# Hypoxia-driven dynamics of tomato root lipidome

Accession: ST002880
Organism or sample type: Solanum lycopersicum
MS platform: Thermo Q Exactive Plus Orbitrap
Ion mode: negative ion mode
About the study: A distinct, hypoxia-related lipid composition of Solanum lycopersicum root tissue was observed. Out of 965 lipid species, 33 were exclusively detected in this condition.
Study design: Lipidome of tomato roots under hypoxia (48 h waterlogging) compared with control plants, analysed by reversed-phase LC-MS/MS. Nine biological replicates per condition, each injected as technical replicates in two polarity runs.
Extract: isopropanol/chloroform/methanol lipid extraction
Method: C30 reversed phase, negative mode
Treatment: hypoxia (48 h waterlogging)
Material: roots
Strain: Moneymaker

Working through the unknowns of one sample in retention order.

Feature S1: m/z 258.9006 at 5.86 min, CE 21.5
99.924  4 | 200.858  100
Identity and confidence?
Reads as inorganic or metal-containing ion. This scan alone may not settle the call.

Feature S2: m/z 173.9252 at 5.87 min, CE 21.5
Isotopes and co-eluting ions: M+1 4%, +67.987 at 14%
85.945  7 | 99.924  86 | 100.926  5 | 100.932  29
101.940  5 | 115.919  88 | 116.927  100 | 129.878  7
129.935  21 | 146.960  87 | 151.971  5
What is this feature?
Reads as inorganic or metal-containing ion.

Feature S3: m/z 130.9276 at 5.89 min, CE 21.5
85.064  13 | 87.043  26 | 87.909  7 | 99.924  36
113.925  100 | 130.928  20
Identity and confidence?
Reads as inorganic or metal-containing ion.

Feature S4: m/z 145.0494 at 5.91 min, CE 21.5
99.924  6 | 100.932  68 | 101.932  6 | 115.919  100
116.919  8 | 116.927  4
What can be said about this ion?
Reads as inorganic or metal-containing ion. The spectrum may be mixed.

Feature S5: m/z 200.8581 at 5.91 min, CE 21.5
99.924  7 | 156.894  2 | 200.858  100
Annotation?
Reads as inorganic or metal-containing ion. This scan alone may not settle the call.

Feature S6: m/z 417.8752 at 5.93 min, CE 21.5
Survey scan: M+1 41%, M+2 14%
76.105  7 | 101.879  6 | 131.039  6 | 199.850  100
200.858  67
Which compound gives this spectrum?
Reads as inorganic or metal-containing ion.

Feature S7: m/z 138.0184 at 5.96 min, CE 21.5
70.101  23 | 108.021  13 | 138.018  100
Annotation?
Reads as inorganic or metal-containing ion. This scan alone may not settle the call.

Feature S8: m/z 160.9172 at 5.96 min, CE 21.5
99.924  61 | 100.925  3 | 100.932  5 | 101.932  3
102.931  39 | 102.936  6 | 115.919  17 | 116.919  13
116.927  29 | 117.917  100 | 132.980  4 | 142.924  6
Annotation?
Reads as inorganic or metal-containing ion. The spectrum may be mixed.

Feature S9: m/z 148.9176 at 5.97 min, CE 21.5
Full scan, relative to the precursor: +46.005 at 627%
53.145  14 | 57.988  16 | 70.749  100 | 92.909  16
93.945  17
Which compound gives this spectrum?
Reads as inorganic or metal-containing ion. This scan alone may not settle the call.

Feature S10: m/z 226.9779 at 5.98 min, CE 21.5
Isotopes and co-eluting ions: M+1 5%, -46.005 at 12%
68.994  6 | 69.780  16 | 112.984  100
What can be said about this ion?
Reads as inorganic or metal-containing ion. This scan alone may not settle the call.

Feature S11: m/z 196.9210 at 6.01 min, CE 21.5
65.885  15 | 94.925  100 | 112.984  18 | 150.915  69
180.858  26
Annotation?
Reads as inorganic or metal-containing ion.

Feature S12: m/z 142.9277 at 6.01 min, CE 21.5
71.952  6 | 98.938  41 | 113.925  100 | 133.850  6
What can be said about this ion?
Reads as inorganic or metal-containing ion.

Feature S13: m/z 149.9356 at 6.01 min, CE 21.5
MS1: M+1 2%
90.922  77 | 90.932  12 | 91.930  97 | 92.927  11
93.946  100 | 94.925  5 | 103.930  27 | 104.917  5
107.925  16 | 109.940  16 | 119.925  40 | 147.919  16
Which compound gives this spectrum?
Reads as inorganic or metal-containing ion.

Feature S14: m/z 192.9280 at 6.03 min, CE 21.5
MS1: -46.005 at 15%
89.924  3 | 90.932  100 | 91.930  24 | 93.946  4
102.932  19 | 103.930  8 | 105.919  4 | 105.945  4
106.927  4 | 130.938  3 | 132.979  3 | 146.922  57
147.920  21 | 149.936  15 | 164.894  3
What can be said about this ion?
Reads as inorganic or metal-containing ion.

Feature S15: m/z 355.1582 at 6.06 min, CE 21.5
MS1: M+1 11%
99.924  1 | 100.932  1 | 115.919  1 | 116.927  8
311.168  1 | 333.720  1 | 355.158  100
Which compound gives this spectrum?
Probably not a sample metabolite as such: iron adduct ion, FeC17H31O4-.

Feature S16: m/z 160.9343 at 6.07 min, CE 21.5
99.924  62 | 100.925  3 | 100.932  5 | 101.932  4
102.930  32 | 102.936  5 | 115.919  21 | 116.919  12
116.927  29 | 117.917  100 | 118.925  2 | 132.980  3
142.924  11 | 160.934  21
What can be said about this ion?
Reads as inorganic or metal-containing ion. The spectrum may be mixed.
